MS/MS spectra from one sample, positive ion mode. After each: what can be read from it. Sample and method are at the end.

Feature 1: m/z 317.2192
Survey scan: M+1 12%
(70.0655,4) (C4H8N+)
(70.9028,2)
(72.0810,42) (C4H10N+)
(84.0810,29) (C5H10N+)
(129.1025,39) (C6H13N2O+)
(130.0866,52) (C6H12NO2+)
(143.1183,83) (C7H15N2O+)
(147.1132,97) (C6H15N2O2+)
(171.1131,18) (C8H15N2O2+)
(228.0848,4)
(246.1825,11) (C11H24N3O3+)
(317.2192,100) (precursor)
-> Tentatively alanylvalyllysine, CC(N)C(=O)NC(C(=O)NC(CCCCN)C(=O)O)C(C)C or a related isomer (C14H28N4O4, [M+H]+). Class: Polypeptides. RT = 564 s Energy setting: 30.
Structure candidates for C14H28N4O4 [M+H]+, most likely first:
alanylvalyllysine, CC(N)C(=O)NC(C(=O)NC(CCCCN)C(=O)O)C(C)C: 0.27
not listed: 0.73

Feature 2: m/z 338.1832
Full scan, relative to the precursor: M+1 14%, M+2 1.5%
(60.0560,6)
(70.0653,14) (C4H8N+)
(112.0876,4) (C5H10N3+)
(115.0870,3) (C5H11N2O+)
(116.0710,3) (C5H10NO2+)
(136.0761,19) (C8H10NO+)
(140.0824,1) (C6H10N3O+)
(157.1090,2) (C6H13N4O+)
(158.0928,6) (C6H12N3O2+)
(175.1194,28) (C6H15N4O2+)
(206.0926,8) (C10H12N3O2+)
(276.1344,1)
(278.1508,2) (C14H20N3O3+)
(279.1333,3) (C12H17N5O3+•)
(303.1457,2) (C15H19N4O3+)
(304.1296,1)
(320.1738,1)
(321.1566,12) (C15H21N4O4+)
(338.1831,100) (precursor)
-> Likely Kyotorphin, N=C(N)NCCCC(NC(=O)C(N)Cc1ccc(O)cc1)C(=O)O or a close isomer (C15H23N5O4, [M+H]+). Class: Carboxylic acids and derivatives. RT = 565 s Energy setting: 30.
Structure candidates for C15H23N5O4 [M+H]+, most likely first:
Kyotorphin, N=C(N)NCCCC(NC(=O)C(N)Cc1ccc(O)cc1)C(=O)O: 0.80
not listed: 0.20

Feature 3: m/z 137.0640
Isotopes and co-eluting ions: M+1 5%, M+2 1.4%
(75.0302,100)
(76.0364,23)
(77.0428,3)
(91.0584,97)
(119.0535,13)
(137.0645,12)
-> Losses from the precursor: H2O to 119.0535, CH2O2 to 91.0584. No confident formula. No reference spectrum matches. RT = 565 s Energy setting: 30.

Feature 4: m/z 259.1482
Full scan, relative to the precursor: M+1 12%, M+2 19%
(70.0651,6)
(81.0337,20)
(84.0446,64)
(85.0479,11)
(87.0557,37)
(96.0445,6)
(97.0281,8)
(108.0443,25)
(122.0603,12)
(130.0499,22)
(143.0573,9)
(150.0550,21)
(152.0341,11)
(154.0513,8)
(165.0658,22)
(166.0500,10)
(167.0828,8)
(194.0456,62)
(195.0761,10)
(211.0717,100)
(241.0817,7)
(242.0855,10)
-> Small ions: 96.0445 C5H6NO+, 87.0557 C3H7N2O+, 84.0446 C4H6NO+, 81.0337 C5H5O+, 70.0651 C4H8N+. No confident formula. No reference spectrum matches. RT = 567 s Energy setting: 30.

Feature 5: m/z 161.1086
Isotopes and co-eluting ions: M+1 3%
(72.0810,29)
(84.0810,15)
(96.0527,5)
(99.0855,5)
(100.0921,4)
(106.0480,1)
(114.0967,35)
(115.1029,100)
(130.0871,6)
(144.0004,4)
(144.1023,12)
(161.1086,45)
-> Losses from the precursor: CH2O2 to 115.1029. No confident formula. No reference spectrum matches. RT = 568 s Energy setting: 30.

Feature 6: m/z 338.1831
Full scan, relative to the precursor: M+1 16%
(57.0701,1)
(60.0559,5)
(70.0653,19) (C4H8N+)
(85.9630,1)
(95.0854,1)
(112.0871,5) (C5H10N3+)
(115.0867,2) (C5H11N2O+)
(116.0707,2) (C5H10NO2+)
(136.0762,29) (C8H10NO+)
(157.0172,1)
(157.1096,2) (C6H13N4O+)
(158.0931,7) (C6H12N3O2+)
(168.9335,1)
(168.9514,1)
(175.1193,36) (C6H15N4O2+)
(199.9960,1)
(201.2243,1)
(206.0934,9) (C10H12N3O2+)
(279.1356,2) (C14H19N2O4+)
(303.1464,2) (C15H19N4O3+)
(321.1565,11) (C15H21N4O4+)
(338.1831,100) (precursor)
-> Likely Kyotorphin, N=C(N)NCCCC(NC(=O)C(N)Cc1ccc(O)cc1)C(=O)O or a close isomer (C15H23N5O4, [M+H]+). Class: Carboxylic acids and derivatives. RT = 568 s Energy setting: 30.
Structure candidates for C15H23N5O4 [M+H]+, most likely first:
Kyotorphin, N=C(N)NCCCC(NC(=O)C(N)Cc1ccc(O)cc1)C(=O)O: 0.80
not listed: 0.20

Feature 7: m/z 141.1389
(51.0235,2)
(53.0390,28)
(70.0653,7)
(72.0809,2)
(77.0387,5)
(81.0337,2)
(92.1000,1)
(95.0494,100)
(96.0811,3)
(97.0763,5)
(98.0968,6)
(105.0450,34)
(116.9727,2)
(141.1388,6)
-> Likely formula C8H16N2 ([M+H]+, ion C8H17N2+). Much of the strong signal is not assigned to this ion. The spectrum may be mixed. RT = 568 s Energy setting: 30.

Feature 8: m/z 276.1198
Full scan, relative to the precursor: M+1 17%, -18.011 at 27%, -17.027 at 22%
(83.0606,2)
(84.0446,100) (C4H6NO+)
(84.0811,5) (C5H10N+)
(101.0710,2)
(102.0553,14) (C4H8NO2+)
(129.0662,19) (C5H9N2O2+)
(129.1028,5) (C6H13N2O+)
(130.0502,47) (C5H8NO3+)
(147.0769,19) (C5H11N2O3+)
(167.0819,5) (C8H11N2O2+)
(195.0776,9) (C9H11N2O3+)
(212.1041,7) (C9H14N3O3+)
(213.0873,9) (C9H13N2O4+)
(223.0719,25) (C10H11N2O4+)
(224.0746,2)
(240.0987,20) (C10H14N3O4+)
(241.0540,1)
(241.0824,68) (C10H13N2O5+)
(242.0852,2)
(258.1082,50) (C10H16N3O5+)
(259.1314,2)
(276.1223,3) (precursor)
-> Tentatively gamma-Glutamylglutamine, NC(=O)CCC(NC(=O)CCC(N)C(=O)O)C(=O)O or a related isomer (C10H17N3O6, [M+H]+). Class: Carboxylic acids and derivatives. RT = 569 s Energy setting: 30.
Structure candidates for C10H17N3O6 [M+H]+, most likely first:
Gln-Glu, NC(=O)CCC(N)C(=O)NC(CCC(=O)O)C(=O)O: 0.07
Glu-Gln, NC(=O)CCC(NC(=O)C(N)CCC(=O)O)C(=O)O: 0.07
gamma-Glutamylglutamine, NC(=O)CCC(NC(=O)CCC(N)C(=O)O)C(=O)O: 0.06
not listed: 0.80

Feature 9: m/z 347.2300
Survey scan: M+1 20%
(72.0809,3) (C4H10N+)
(74.0601,2)
(84.0810,23) (C5H10N+)
(86.0966,17) (C5H12N+)
(101.0710,6) (C4H9N2O+)
(101.1077,3) (C5H13N2+)
(128.1069,2)
(129.1025,40) (C6H13N2O+)
(130.0498,1)
(130.0866,26) (C6H12NO2+)
(147.0768,5) (C5H11N2O3+)
(147.1132,60) (C6H15N2O2+)
(173.1288,45) (C8H17N2O2+)
(199.1081,2)
(201.1231,10) (C9H17N2O3+)
(208.9520,1)
(216.1348,11) (C9H18N3O3+)
(234.1455,36) (C9H20N3O4+)
(234.1690,1)
(246.1822,2)
(329.2161,1)
(347.2297,100) (precursor)
-> Tentatively isoleucylseryllysine, CCC(C)C(N)C(=O)NC(CO)C(=O)NC(CCCCN)C(=O)O or a related isomer (C15H30N4O5, [M+H]+). Class: Polypeptides. RT = 569 s Energy setting: 30.

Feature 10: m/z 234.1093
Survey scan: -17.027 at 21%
(56.9660,4)
(60.0448,45) (C2H6NO+)
(83.0604,27) (C4H7N2+)
(84.0447,37) (C4H6NO+)
(84.0807,6) (C5H10N+)
(101.0710,21) (C4H9N2O+)
(105.0657,7) (C3H9N2O2+)
(106.0501,79) (C3H8NO3+)
(129.1025,8) (C6H13N2O+)
(130.0498,20) (C5H8NO3+)
(147.0766,15) (C5H11N2O3+)
(174.0762,7) (C7H12NO4+)
(199.0713,23) (C8H11N2O4+)
(216.0993,100) (C8H14N3O4+)
(217.0823,84) (C8H13N2O5+)
(234.1091,25) (precursor)
-> Tentatively Glutaminyl-serine, NC(=O)CCC(N)C(=O)NC(CO)C(=O)O or a related isomer (C8H15N3O5, [M+H]+). Class: Carboxylic acids and derivatives. RT = 569 s Energy setting: 30.
Structure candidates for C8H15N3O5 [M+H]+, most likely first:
Glutaminyl-serine, NC(=O)CCC(N)C(=O)NC(CO)C(=O)O: 0.52
not listed: 0.48

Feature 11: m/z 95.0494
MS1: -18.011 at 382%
(53.0390,15) (C4H5+)
(67.0546,6) (C5H7+)
(95.0494,100) (precursor)
-> Likely formula C6H6O ([M+H]+, ion C6H7O+). RT = 570 s Energy setting: 30.
Structure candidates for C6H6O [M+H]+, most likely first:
Phenol, Oc1ccccc1: 0.41
bicyclo[2.2.0]hex-5-en-2-one, O=C1CC2C=CC12: 0.04
not listed: 0.55

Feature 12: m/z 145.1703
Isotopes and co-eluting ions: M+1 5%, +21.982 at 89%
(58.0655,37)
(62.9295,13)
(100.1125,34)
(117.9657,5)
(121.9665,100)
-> Best ion formula, uncertain: C8H21N2+. Much of the strong signal is not assigned to this ion. RT = 570 s Energy setting: 30.

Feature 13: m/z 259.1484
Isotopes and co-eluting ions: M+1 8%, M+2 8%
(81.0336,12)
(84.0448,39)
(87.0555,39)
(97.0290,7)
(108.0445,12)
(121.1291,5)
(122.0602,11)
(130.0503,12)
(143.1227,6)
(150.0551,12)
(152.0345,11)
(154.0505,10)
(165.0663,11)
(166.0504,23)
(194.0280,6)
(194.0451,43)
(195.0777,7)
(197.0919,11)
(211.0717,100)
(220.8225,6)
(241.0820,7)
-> Small ions: 97.0290 C5H5O2+, 87.0555 C3H7N2O+, 84.0448 C4H6NO+, 81.0336 C5H5O+. No confident formula. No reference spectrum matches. RT = 570 s Energy setting: 30.

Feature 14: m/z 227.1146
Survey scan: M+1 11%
(110.0716,100) (C5H8N3+)
(136.0871,1)
(138.0668,4) (C6H8N3O+)
(156.0771,5) (C6H10N3O2+)
(181.1082,5) (C8H13N4O+)
(209.1039,15) (C9H13N4O2+)
(227.1146,27) (precursor)
-> Tentatively CC(NC(=O)C(N)Cc1cnc[nH]1)C(=O)O or a related isomer (C9H14N4O3, [M+H]+). Class: Carboxylic acids and derivatives. RT = 571 s Energy setting: 30.

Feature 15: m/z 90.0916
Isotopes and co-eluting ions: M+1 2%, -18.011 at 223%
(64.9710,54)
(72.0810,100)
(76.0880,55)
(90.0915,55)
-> Likely formula C4H11NO ([M+H]+, ion C4H12NO+). RT = 571 s Energy setting: 30.

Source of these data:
Organism or sample type: Homo sapiens
Mass spectrometer: Thermo Q Exactive Plus Orbitrap
Time: time point 5
Material: jejunum lumen supernatant
Method: HILIC, positive mode
This injection: factor: Time point 5
Title: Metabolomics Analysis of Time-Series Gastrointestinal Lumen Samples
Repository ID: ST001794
